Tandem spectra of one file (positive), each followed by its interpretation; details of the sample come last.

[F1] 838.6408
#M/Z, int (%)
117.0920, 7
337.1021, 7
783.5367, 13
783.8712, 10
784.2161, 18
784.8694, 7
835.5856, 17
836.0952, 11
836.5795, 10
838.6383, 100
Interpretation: Composition C46H89NNaO10+; not identified further. This ion alone may not settle the call. RT 9.9 min.

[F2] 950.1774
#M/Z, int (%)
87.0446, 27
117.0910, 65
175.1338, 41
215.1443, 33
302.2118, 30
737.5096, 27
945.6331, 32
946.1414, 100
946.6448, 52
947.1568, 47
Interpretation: Small ions: 117.0910 C6H13O2+, 87.0446 C4H7O2+. No formula scored well. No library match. RT 9.8 min.

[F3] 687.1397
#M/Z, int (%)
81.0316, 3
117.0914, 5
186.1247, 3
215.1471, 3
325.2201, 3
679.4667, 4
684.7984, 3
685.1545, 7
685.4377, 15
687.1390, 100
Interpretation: Small ions: 117.0914 C6H13O2+. No formula scored well. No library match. RT 10.2 min.

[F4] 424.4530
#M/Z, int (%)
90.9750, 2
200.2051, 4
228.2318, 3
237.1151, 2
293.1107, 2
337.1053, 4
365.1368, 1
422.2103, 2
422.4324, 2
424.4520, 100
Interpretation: Best ion formula, uncertain: C28H58NO+. This scan alone may not settle the call. RT 10.0 min.

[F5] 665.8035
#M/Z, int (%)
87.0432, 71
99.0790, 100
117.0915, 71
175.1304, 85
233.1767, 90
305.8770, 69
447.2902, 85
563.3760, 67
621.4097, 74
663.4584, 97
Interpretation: Reads as inorganic or metal-containing ion. This scan alone may not settle the call. Confidence 0.77. RT 9.9 min.

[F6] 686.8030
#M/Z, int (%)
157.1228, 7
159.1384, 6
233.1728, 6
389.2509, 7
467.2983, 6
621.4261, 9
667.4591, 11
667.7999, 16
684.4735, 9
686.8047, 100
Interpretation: Small ions: 159.1384 C9H19O2+, 157.1228 C9H17O2+. No formula scored well. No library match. RT 10.1 min.

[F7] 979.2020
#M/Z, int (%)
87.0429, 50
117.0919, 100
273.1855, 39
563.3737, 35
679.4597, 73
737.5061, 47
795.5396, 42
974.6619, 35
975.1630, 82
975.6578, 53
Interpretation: No formula scored well. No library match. RT 10.0 min.

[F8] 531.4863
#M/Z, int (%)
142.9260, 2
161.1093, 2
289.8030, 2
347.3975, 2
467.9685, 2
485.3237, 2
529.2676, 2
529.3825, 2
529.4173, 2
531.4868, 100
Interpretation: Best ion formula, uncertain: C32H64N2NaO2+. This ion alone may not settle the call. RT 9.7 min.

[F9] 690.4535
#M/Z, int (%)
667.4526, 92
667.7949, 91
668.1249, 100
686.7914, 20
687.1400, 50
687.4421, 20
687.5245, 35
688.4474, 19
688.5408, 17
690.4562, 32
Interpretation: No formula scored well. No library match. RT 10.1 min.

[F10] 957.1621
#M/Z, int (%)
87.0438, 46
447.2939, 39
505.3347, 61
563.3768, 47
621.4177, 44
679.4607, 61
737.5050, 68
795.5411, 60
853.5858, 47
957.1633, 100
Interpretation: Small ions: 87.0438 C4H7O2+. No formula scored well. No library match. RT 9.8 min.

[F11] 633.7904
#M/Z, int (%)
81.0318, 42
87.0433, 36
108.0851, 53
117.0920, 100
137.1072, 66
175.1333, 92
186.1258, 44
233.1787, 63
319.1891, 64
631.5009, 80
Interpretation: Small ions: 137.1072 C8H13N2+, 87.0433 C4H7O2+. No formula scored well. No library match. RT 9.8 min.

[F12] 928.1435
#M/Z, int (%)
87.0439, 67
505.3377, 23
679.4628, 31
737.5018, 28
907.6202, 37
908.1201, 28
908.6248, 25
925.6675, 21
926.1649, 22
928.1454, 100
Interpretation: Small ions: 87.0439 C4H7O2+. No formula scored well. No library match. RT 9.7 min.

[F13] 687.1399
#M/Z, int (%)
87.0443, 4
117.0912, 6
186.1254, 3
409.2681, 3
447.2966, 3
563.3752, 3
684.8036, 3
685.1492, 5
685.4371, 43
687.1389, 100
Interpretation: Small ions: 117.0912 C6H13O2+, 87.0443 C4H7O2+. No formula scored well. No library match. RT 10.2 min.

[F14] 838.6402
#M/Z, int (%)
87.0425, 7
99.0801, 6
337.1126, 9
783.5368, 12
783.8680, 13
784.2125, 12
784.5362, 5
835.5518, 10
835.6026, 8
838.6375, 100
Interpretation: Best ion formula, uncertain: C46H89NNaO10+. This ion alone may not settle the call. RT 9.9 min.

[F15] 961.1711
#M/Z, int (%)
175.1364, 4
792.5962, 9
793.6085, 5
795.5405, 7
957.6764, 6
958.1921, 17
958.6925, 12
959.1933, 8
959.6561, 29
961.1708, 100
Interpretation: No formula scored well. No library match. RT 9.7 min.

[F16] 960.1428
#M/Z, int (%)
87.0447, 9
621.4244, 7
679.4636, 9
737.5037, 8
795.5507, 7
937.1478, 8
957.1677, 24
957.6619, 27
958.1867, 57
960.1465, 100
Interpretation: Small ions: 87.0447 C4H7O2+. No formula scored well. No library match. RT 9.9 min.

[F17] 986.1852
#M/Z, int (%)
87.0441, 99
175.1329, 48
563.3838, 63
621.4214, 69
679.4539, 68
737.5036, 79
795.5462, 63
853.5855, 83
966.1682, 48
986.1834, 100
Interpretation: Small ions: 87.0441 C4H7O2+. No formula scored well. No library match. RT 10.1 min.

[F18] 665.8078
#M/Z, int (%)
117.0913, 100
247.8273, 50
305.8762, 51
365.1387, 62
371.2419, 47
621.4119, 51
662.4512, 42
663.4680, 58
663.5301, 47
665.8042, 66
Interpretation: Reads as inorganic or metal-containing ion. This scan alone may not settle the call. Confidence 0.66. RT 9.9 min.

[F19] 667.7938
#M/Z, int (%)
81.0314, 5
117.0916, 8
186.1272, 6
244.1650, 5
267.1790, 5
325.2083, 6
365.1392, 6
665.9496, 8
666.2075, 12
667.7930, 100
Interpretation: Reads as inorganic or metal-containing ion. This scan alone may not settle the call. Confidence 0.78. RT 9.9 min.

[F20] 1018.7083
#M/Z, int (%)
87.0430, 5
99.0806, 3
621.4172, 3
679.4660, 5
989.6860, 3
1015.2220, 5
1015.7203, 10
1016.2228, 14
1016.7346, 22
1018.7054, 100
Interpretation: Small ions: 99.0806 C6H11O+, 87.0430 C4H7O2+. No formula scored well. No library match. RT 10.2 min.

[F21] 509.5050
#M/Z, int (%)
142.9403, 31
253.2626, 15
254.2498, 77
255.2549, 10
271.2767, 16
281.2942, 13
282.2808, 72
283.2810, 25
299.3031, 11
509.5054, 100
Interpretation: Composition C32H65N2O2+; not identified further. This scan alone may not settle the call. RT 9.7 min.

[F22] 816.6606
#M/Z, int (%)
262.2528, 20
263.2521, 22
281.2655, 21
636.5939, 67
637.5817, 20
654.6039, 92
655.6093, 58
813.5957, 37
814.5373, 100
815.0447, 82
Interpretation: Composition C46H90NO10+; not identified further. RT 9.9 min.

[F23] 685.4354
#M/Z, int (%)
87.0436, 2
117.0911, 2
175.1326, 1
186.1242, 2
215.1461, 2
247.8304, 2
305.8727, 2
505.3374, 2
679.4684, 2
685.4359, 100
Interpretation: Best ion formula, uncertain: C42H63NaO4P+. This ion alone may not settle the call. RT 10.3 min.

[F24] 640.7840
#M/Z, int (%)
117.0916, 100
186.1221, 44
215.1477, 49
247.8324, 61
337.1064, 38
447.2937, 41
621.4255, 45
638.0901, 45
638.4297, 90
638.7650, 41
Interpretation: Small ions: 117.0916 C6H13O2+. No formula scored well. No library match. RT 9.8 min.

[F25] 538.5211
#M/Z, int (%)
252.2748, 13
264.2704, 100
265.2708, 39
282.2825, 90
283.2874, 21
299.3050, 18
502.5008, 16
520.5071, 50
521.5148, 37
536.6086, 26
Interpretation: Composition C34H68NO3+; not identified further. This scan alone may not settle the call. RT 9.9 min.

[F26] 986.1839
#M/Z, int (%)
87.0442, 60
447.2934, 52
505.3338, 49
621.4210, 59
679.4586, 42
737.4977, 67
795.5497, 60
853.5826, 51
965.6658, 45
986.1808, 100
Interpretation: Small ions: 87.0442 C4H7O2+. No formula scored well. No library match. RT 10.0 min.

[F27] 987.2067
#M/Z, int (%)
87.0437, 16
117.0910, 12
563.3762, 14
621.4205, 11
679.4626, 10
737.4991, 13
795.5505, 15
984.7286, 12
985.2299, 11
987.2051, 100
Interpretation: Small ions: 117.0910 C6H13O2+, 87.0437 C4H7O2+. No formula scored well. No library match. RT 10.1 min.

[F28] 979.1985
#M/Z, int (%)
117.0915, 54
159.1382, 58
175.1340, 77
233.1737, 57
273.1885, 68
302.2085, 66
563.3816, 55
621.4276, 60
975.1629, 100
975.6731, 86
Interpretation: Small ions: 159.1382 C9H19O2+, 117.0915 C6H13O2+. No formula scored well. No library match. RT 10.0 min.

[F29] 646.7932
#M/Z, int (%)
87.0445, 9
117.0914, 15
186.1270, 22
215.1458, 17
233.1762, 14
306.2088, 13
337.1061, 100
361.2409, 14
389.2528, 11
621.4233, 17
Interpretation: Small ions: 117.0914 C6H13O2+, 87.0445 C4H7O2+. No formula scored well. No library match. RT 9.7 min.

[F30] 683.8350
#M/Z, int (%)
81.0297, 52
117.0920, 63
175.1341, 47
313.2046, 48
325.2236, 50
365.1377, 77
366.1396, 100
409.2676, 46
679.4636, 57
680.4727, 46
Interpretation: No formula scored well. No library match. RT 10.2 min.

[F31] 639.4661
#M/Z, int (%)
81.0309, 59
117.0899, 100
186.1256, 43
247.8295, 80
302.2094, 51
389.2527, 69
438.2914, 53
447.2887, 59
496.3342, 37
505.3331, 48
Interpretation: No formula scored well. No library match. RT 9.8 min.

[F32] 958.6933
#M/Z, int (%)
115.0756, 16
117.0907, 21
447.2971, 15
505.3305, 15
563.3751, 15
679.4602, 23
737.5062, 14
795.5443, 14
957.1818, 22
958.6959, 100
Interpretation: Small ions: 115.0756 C6H11O2+. No formula scored well. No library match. RT 9.7 min.

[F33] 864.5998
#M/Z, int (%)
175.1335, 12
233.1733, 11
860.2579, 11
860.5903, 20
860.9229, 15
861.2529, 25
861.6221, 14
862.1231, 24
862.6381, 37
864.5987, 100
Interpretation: No formula scored well. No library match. RT 9.9 min.

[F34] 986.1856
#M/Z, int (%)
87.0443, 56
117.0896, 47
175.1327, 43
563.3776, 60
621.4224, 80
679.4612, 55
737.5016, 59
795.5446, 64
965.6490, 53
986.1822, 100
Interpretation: Small ions: 87.0443 C4H7O2+. No formula scored well. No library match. RT 10.0 min.

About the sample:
Sample origin: Homo sapiens
Mass spectrometer: maXis
Sample metadata: material: feces
Project: Danone fermentation study
